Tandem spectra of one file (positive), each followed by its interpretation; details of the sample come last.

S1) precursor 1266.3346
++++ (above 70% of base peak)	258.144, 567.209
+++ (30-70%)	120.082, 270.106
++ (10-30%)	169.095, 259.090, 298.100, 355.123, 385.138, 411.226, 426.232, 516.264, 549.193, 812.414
No confident match or formula. It comes off at 5.5 min.

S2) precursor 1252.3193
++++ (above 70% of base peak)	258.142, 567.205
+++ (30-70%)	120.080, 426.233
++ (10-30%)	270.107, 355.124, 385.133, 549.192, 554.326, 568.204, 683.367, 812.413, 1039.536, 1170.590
Low-mass fragments fit 120.080 C8H10N+. It comes off at 5.2 min.

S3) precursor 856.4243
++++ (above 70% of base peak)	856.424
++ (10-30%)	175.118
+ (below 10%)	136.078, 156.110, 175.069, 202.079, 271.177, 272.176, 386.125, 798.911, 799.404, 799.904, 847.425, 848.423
Unknown. It comes off at 4.0 min.

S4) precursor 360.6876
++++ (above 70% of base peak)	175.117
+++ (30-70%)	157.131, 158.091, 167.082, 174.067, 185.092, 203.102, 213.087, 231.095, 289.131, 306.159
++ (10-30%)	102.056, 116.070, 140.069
Low-mass fragments fit 158.091 C6H12N3O2+, 116.070 C5H10NO2+. It comes off at 2.2 min.

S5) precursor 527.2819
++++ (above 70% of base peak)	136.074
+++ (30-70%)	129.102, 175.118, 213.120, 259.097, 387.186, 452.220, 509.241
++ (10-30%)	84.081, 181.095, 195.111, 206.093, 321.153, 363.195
Low-mass fragments fit 129.102 C6H13N2O+, 84.081 C5H10N+. It comes off at 3.2 min.

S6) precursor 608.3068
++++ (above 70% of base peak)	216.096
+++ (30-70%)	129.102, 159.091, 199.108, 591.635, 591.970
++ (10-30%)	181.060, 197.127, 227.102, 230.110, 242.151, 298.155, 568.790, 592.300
Low-mass fragments fit 159.091 C10H11N2+, 129.102 C6H13N2O+. It comes off at 3.7 min.

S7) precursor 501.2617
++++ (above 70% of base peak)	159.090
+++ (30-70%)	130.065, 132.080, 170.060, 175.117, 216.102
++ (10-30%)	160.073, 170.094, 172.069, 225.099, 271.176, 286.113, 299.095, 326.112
Low-mass fragments fit 130.065 C9H8N+. It comes off at 3.1 min.

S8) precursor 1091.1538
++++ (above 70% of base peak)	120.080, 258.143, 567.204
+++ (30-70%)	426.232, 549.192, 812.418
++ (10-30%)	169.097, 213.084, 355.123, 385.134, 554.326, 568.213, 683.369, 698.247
Low-mass fragments fit 120.080 C8H10N+. It comes off at 5.1 min.

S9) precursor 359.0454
++++ (above 70% of base peak)	269.049 [C8H6N8NaO2+ (C2H2O4 lost)]
+++ (30-70%)	199.992 [C3H3N3NaO6+ (C7H5N5 lost)], 301.040 [C8H6N8NaO4+ (C2H2O2 lost)], 359.045 [precursor]
++ (10-30%)	132.003, 146.020 [C3H4N3O4+], 204.024, 255.035, 257.050, 287.059 [C8H8N8NaO3+ (C2O3 lost)]
+ (below 10%)	189.061, 226.006 [C5H5N3NaO6+ (C5H3N5 lost)], 243.034, 315.055 [C9H8N8NaO4+ (CO2 lost)]
Tentative composition C10H8N8NaO6+. This ion alone may not settle the call. (p = 0.52). It comes off at 0.3 min.

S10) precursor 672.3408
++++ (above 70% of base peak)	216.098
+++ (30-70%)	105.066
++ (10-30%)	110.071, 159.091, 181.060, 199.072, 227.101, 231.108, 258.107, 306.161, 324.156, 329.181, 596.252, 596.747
Low-mass fragments fit 159.091 C10H11N2+, 105.066 C3H9N2O2+. It comes off at 3.7 min.

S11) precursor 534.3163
++++ (above 70% of base peak)	184.073 [C5H15NO4P+]
++ (10-30%)	124.998, 534.315 [precursor]
+ (below 10%)	93.072, 104.110, 104.123, 143.009, 151.111 [C10H15O+], 185.074, 232.212, 331.220, 334.986, 338.951, 475.244 [C23H40O8P+ (C3H9N lost)]
A weak lead: PC 18:2, C26H48NO8P, [M+H]+. A better scan would help confirm this. (p = 0.56). It comes off at 5.5 min.

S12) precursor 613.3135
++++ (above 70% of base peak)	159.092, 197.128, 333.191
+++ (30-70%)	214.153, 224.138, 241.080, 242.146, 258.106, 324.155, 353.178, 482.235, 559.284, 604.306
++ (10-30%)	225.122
Neutral losses: 3 H2O to 559.284. It comes off at 3.0 min.

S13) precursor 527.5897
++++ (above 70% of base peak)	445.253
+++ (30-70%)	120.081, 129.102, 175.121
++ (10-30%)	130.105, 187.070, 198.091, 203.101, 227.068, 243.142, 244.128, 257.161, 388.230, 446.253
Low-mass fragments fit 129.102 C6H13N2O+, 120.081 C8H10N+. It comes off at 2.9 min.

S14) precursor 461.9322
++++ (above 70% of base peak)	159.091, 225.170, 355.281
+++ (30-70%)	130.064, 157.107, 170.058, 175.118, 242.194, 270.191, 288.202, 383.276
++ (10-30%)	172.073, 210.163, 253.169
Low-mass fragments fit 159.091 C10H11N2+. It comes off at 3.8 min.

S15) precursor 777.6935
++++ (above 70% of base peak)	731.689 [C46H92NaO4+ (CH2O2 lost)]
++ (10-30%)	350.975, 604.785, 633.764, 732.690, 777.683
+ (below 10%)	104.106, 282.195, 323.976, 337.941, 345.852, 349.966, 718.652, 759.104
Composition C47H94NaO6+; not identified further. A better scan would help confirm this. (p = 0.90). It comes off at 4.7 min.

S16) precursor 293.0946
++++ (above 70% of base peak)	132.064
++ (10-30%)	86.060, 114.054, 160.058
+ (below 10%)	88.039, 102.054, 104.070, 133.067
Low-mass fragments fit 102.054 C4H8NO2+, 86.060 C4H8NO+. It comes off at 0.3 min.

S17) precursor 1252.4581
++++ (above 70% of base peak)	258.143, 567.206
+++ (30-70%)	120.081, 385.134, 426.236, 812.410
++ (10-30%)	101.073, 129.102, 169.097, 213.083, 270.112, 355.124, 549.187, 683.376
Low-mass fragments fit 169.097 C8H13N2O2+, 129.102 C6H13N2O+, 120.081 C8H10N+. It comes off at 5.4 min.

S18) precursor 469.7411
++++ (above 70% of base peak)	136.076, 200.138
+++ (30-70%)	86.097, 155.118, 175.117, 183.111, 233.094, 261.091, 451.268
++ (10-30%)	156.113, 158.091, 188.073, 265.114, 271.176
Low-mass fragments fit 155.118 C8H15N2O+, 136.076 C8H10NO+. It comes off at 3.5 min.

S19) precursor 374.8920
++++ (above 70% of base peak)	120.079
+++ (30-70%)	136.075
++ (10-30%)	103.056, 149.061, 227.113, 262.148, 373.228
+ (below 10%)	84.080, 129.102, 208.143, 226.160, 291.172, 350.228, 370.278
Low-mass fragments fit 136.075 C8H10NO+, 129.102 C6H13N2O+, 84.080 C5H10N+. It comes off at 3.5 min.

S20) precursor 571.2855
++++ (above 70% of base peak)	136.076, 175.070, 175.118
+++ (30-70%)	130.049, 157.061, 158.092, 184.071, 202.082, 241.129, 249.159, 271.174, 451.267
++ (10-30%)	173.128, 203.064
Low-mass fragments fit 158.092 C6H12N3O2+, 157.061 C6H9N2O3+, 136.076 C8H10NO+. It comes off at 4.0 min.

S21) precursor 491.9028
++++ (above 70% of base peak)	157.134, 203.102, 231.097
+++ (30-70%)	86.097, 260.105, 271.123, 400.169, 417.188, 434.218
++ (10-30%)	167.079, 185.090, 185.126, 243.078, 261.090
Low-mass fragments fit 86.097 C5H12N+. It comes off at 2.9 min.

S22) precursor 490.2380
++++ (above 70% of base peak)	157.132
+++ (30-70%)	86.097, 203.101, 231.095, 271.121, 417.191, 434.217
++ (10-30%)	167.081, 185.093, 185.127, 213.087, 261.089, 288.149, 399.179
Low-mass fragments fit 86.097 C5H12N+. It comes off at 2.9 min.

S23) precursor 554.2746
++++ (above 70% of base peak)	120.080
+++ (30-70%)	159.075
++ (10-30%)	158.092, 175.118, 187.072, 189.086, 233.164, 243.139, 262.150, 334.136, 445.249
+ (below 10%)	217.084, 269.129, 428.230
Low-mass fragments fit 158.092 C6H12N3O2+. It comes off at 3.0 min.

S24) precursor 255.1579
++++ (above 70% of base peak)	135.080 [C9H11O+ (C5H12O3 lost)]
+++ (30-70%)	181.085 [C10H13O3+ (C4H10O lost)], 195.137 [C12H19O2+ (C2H4O2 lost)], 209.157
++ (10-30%)	91.062, 121.102, 136.090, 149.091, 163.146, 169.107, 173.130, 182.087, 196.143, 237.149
Tentative composition C14H23O4+. (p = 0.80). It comes off at 4.9 min.

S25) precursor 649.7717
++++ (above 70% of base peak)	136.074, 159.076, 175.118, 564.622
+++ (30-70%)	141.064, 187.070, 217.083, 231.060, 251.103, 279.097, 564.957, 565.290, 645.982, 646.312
Low-mass fragments fit 159.076 C6H11N2O3+. It comes off at 2.9 min.

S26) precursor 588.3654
++++ (above 70% of base peak)	184.072 [C5H15NO4P+]
++ (10-30%)	104.107 [C5H14NO+], 588.366 [precursor]
+ (below 10%)	185.075, 258.107, 570.352 [C30H53NO7P+ (H2O lost)]
Probably PC 22:3, C30H54NO8P, as [M+H]+. (p = 0.76). It comes off at 5.8 min.

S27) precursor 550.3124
++++ (above 70% of base peak)	184.072 [C5H15NO4P+]
++ (10-30%)	104.107 [C5H14NO+], 550.314 [precursor]
+ (below 10%)	123.082, 185.075, 258.104, 293.208, 331.206, 532.297
Tentative composition C26H49NO9P+. A better scan would help confirm this. (p = 0.78). It comes off at 5.1 min.

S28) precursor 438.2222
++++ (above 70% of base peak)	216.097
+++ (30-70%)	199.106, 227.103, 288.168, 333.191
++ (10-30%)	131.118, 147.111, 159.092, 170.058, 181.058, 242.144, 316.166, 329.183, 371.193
Low-mass fragments fit 131.118 C6H15N2O+. It comes off at 3.1 min.

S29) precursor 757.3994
++++ (above 70% of base peak)	757.397 [precursor]
++ (10-30%)	740.371 [C35H50N9O9+ (NH3 lost)]
+ (below 10%)	112.090, 140.081 [C6H10N3O+], 210.148 [C12H20NO2+], 347.968, 386.866, 390.173 [C13H24N7O7+], 506.266, 514.223, 601.291, 607.799, 609.017, 661.339 [C29H45N10O8+ (C6H8O lost)]
[M+H]+ of C35H52N10O9; a weak lead is [des-Phe(8), des-Arg(9)]-bradykinin, N=C(N)NCCCC(N)C(=O)N1CCCC1C(=O)N1CCCC1C(=O)NCC(=O)NC(Cc1ccccc1)C(=O)NC(CO)C(=O)N1CCCC1C(=O)O or something close to it. A better scan would help confirm this. (p = 0.64). It comes off at 2.8 min.
Ranked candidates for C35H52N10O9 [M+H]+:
  0.64 [des-Phe(8), des-Arg(9)]-bradykinin, N=C(N)NCCCC(N)C(=O)N1CCCC1C(=O)N1CCCC1C(=O)NCC(=O)NC(Cc1ccccc1)C(=O)NC(CO)C(=O)N1CCCC1C(=O)O
  0.36 none of these

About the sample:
Source: Mus musculus
Mass spectrometer: impact
Sample: material: caecum tissue; method: C18 RP-UHPLC, Bruker Maxis Impact, positive ESI; health: colorectal cancer; extract: methanol-water (1:1)
Dataset: SEED Grants - Intestinal FXR agonism protects against colon cancer via secondary metabolites communication
